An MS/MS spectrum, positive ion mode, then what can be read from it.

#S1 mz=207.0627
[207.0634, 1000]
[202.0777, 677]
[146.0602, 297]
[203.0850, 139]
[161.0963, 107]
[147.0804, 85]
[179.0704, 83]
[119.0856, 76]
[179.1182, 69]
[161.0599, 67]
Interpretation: The ion is C9H12NaO4+. Another ion of the same compound would help confirm this. RT 2.5 min.

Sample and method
Listed for the study as a whole: Synechococcus, environmental samples
Mass spectrometer: Orbitrap Exploris 480
Sample metadata: material: marine DOM extract only; method: Pos mode, MS2, Orbitrap Exploris 480, C18
Data set: DOM Interlab Ring Trial LCMS - Lab 26
Keywords: LCMS, DOM, Algal, Interlab
